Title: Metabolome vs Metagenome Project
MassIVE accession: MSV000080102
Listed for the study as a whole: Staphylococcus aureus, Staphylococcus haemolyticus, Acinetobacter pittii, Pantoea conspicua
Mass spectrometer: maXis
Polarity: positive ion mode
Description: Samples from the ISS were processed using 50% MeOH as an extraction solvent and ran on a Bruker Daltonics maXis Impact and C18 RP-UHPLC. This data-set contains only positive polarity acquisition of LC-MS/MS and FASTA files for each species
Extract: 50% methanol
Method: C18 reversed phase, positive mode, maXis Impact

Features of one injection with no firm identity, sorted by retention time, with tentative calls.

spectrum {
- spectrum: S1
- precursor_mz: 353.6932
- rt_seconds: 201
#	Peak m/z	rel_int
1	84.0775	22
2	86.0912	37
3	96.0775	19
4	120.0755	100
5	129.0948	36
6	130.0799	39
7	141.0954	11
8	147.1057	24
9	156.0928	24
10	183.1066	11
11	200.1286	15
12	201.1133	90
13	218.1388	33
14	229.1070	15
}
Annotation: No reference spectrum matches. No formula scored well.

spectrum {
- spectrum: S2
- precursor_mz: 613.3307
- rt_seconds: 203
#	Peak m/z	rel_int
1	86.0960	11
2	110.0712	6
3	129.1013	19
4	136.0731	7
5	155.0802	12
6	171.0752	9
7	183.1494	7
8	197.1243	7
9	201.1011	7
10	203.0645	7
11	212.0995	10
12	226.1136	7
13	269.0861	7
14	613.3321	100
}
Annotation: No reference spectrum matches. No formula scored well. By mass alone: 86.0960 C5H12N+.

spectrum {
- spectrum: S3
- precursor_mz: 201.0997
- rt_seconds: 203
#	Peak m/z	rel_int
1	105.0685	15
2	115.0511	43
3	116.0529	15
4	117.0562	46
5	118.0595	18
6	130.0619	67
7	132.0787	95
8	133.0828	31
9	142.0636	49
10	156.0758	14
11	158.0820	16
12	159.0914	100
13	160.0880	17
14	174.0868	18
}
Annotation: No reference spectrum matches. No formula scored well. By mass alone: 159.0914 C10H11N2+, 158.0820 C7H12NO3+.

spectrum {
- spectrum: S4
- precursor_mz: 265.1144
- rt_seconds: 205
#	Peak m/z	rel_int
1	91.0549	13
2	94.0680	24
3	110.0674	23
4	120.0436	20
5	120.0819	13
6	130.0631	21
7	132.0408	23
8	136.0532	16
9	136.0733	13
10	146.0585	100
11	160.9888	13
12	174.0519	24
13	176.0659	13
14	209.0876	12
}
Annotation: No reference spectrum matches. No formula scored well. Losses from the precursor: C3H9NO2 to 174.0519.

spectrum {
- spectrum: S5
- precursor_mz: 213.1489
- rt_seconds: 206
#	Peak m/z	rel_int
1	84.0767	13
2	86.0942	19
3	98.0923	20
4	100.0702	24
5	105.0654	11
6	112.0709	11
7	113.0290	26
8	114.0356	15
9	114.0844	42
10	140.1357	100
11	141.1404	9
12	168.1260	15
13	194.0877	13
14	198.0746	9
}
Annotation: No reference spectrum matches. No formula scored well.

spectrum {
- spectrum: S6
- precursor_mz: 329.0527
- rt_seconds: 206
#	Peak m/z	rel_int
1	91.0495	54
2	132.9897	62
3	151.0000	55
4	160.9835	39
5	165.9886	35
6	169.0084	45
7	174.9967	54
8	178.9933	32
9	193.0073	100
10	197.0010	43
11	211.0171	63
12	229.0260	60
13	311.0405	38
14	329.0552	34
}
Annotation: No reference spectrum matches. No formula scored well. Losses from the precursor: H2O to 311.0405.

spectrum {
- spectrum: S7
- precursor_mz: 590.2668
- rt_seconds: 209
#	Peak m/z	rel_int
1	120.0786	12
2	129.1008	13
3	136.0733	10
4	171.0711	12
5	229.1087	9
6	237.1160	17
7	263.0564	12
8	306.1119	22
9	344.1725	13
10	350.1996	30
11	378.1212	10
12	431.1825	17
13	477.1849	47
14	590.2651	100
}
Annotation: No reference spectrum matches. No formula scored well.

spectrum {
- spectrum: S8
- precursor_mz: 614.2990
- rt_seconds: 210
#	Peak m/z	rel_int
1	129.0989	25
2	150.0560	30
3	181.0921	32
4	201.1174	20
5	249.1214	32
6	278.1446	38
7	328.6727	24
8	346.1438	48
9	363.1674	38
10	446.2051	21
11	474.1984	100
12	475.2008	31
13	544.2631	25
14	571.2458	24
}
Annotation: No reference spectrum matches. No formula scored well.

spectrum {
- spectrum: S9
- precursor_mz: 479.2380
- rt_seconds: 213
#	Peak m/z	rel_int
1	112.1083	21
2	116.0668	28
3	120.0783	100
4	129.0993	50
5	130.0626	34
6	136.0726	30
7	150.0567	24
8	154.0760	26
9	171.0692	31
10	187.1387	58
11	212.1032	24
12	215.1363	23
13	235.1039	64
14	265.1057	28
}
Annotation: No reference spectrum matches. No formula scored well.

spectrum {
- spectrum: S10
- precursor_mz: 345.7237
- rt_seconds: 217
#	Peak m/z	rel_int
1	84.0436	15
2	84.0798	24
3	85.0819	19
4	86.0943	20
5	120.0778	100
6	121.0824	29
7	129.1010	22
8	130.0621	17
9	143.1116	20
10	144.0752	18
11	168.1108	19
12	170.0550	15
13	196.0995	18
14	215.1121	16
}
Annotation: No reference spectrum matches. No formula scored well. By mass alone: 84.0798 C5H10N+, 84.0436 C4H6NO+.

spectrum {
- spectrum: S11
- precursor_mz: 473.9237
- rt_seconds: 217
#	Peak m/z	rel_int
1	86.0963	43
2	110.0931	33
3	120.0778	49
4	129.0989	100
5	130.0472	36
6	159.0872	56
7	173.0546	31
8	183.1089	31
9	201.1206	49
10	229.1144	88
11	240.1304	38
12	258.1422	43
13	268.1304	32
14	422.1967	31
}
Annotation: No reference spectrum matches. No formula scored well. By mass alone: 173.0546 C6H9N2O4+, 86.0963 C5H12N+.

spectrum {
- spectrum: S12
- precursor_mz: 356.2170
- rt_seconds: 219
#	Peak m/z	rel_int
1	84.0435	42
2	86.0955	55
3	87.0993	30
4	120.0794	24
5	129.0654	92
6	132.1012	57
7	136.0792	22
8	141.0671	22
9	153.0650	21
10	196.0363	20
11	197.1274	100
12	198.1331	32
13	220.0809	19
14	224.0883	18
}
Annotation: Tentative composition C17H30N3O5+.
Peak formulas, by exact mass: m/z 197.1274 C10H17N2O2+ | m/z 196.0363 C9H8O5+• | m/z 153.0650 C7H9N2O2+ | m/z 132.1012 C6H14NO2+ | m/z 129.0654 C5H9N2O2+ | m/z 86.0955 C5H12N+ | m/z 84.0435 C4H6NO+

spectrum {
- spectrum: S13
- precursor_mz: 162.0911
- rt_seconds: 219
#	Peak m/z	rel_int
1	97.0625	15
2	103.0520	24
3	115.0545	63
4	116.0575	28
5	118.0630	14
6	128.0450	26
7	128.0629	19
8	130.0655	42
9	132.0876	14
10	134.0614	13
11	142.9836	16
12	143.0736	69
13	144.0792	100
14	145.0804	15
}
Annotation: The ion is C10H12NO+.

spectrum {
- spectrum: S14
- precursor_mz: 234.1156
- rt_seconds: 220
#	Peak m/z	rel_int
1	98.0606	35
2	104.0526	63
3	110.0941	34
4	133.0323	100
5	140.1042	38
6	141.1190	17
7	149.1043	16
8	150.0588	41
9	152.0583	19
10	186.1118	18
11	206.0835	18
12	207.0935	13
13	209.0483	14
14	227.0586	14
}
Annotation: Ion C10H20NO3S+, likely [M+H]+ of C10H19NO3S; structure open. Class: Carboxylic acids and derivatives.
Peak formulas, by exact mass: m/z 206.0835 C8H16NO3S+ (C2H4 lost) | m/z 186.1118 C9H16NO3+ (CH4S lost) | m/z 150.0588 C5H12NO2S+ (C5H8O lost) | m/z 133.0323 C5H9O2S+ | m/z 104.0526 C4H10NS+ | m/z 98.0606 C5H8NO+

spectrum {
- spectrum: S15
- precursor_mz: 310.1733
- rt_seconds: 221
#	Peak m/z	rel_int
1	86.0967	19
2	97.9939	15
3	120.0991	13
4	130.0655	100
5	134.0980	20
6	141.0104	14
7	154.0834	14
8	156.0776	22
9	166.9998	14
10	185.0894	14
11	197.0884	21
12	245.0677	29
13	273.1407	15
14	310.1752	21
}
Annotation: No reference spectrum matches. No formula scored well. By mass alone: 86.0967 C5H12N+.

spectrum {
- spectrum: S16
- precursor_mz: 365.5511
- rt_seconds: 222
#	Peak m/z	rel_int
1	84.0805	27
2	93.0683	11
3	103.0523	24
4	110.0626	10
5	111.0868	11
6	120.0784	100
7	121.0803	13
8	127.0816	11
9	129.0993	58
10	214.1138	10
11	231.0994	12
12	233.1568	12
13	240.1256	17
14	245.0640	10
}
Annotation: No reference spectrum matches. No formula scored well. By mass alone: 84.0805 C5H10N+.

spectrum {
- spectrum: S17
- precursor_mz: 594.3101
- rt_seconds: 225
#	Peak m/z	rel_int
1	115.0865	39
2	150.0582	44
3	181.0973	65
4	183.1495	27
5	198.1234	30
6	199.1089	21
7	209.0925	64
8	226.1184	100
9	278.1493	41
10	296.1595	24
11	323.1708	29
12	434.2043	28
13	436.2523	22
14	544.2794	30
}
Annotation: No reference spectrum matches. No formula scored well. By mass alone: 115.0865 C5H11N2O+.

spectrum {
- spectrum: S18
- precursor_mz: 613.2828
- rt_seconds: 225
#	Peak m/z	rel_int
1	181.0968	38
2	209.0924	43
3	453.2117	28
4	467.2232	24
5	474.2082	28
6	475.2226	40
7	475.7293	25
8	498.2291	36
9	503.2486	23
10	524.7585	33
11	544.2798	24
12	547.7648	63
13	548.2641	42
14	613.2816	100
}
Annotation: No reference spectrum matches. No formula scored well. Losses from the precursor: C6H10O4 to 467.2232.

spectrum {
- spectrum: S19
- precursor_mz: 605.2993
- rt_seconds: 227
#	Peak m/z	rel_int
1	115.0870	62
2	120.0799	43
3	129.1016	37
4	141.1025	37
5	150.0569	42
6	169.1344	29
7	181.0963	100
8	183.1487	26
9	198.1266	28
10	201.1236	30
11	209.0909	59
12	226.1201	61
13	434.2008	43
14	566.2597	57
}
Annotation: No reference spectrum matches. No formula scored well. By mass alone: 169.1344 C9H17N2O+, 141.1025 C7H13N2O+, 120.0799 C8H10N+, 115.0870 C5H11N2O+.

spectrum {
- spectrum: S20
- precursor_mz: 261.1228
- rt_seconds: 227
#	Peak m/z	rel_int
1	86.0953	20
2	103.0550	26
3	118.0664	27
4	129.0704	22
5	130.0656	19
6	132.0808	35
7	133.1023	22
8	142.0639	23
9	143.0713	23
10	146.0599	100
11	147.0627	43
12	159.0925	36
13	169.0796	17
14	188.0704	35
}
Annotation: Ion C14H17N2O3+, likely [M+H]+ of C14H16N2O3; structure open.

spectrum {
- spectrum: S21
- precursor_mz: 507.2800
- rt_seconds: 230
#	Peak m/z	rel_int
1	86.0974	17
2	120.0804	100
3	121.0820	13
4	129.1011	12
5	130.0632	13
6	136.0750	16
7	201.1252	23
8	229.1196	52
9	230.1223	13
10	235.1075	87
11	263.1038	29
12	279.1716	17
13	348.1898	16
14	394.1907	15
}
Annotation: Tentative composition C25H39N4O7+.
Peak formulas, by exact mass: m/z 394.1907 C23H26N2O4+• | m/z 348.1898 C18H26N3O4+ | m/z 279.1716 C15H23N2O3+ | m/z 263.1038 C13H15N2O4+ | m/z 235.1075 C12H15N2O3+ | m/z 229.1196 C13H15N3O+• | m/z 201.1252 C12H15N3+• | m/z 136.0750 C8H10NO+ | m/z 120.0804 C8H10N+

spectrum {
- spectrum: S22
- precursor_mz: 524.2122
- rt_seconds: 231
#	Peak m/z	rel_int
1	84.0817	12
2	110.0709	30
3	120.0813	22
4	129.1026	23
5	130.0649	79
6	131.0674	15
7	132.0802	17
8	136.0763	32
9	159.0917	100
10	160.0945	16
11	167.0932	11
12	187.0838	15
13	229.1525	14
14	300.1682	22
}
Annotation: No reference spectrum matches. No formula scored well. By mass alone: 159.0917 C10H11N2+, 136.0763 C8H10NO+, 132.0802 C9H10N+, 130.0649 C9H8N+, 129.1026 C6H13N2O+, 120.0813 C8H10N+, 110.0709 C5H8N3+.

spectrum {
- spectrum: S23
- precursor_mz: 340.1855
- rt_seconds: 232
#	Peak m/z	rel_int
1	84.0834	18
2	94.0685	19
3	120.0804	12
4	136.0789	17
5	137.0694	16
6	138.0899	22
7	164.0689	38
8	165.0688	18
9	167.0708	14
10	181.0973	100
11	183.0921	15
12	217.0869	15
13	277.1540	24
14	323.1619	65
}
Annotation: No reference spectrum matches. No formula scored well. By mass alone: 120.0804 C8H10N+.

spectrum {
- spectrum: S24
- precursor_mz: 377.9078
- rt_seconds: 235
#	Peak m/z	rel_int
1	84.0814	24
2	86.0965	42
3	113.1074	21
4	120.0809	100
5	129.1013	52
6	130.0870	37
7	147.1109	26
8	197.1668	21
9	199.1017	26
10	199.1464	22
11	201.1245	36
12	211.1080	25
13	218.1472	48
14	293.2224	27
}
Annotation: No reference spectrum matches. No formula scored well. By mass alone: 130.0870 C6H12NO2+, 120.0809 C8H10N+, 113.1074 C6H13N2+, 86.0965 C5H12N+, 84.0814 C5H10N+.

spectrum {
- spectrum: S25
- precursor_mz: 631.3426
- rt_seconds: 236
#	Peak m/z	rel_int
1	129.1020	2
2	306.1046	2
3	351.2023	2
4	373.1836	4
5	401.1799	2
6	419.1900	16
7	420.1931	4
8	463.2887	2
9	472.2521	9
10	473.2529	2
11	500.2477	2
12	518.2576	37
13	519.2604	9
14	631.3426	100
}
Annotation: Ion C29H48N6NaO8+, likely [M+Na]+ of C29H48N6O8; structure open.
Peak formulas, by exact mass: m/z 631.3426 C29H48N6NaO8+ (precursor) | m/z 500.2477 C23H35N5NaO6+ | m/z 129.1020 C6H13N2O+

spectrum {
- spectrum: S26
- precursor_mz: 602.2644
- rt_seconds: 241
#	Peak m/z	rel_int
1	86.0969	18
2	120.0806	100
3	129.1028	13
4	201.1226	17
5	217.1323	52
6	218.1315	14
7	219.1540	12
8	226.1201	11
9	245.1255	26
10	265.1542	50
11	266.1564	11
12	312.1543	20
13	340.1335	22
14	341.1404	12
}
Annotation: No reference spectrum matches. No formula scored well. By mass alone: 129.1028 C6H13N2O+, 120.0806 C8H10N+, 86.0969 C5H12N+.

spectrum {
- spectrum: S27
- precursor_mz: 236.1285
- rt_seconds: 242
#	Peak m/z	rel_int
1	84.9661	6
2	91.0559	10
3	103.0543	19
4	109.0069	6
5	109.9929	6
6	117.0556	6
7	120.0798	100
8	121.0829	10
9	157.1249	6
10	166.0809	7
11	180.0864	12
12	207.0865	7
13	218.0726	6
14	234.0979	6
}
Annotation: Ion C13H18NO3+, likely [M+H]+ of C13H17NO3; structure open. Class: Carboxylic acids and derivatives.
Chance of each structure for C13H17NO3 [M+H]+: Phe-C4:0, CCCC(=O)NC(Cc1ccccc1)C(=O)O: 0.20 | 2-(2-methylpropanoylamino)-3-phenylpropanoic acid, CC(C)C(=O)NC(Cc1ccccc1)C(=O)O: 0.08 | something else: 0.72
Peak formulas, by exact mass: m/z 120.0798 C8H10N+ | m/z 103.0543 C8H7+

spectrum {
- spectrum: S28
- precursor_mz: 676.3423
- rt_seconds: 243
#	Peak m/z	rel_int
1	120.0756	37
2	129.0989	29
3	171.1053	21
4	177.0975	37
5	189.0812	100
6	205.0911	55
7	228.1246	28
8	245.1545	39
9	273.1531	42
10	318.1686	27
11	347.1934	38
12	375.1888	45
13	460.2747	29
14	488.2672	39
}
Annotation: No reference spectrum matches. No formula scored well.

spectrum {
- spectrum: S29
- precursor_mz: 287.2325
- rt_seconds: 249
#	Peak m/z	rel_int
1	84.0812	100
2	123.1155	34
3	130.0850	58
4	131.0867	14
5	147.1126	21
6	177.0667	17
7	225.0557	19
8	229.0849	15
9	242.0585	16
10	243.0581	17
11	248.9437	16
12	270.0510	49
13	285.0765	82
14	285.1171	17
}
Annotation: Tentative composition C15H31N2O3+. Much of the strong signal is not assigned to this ion.
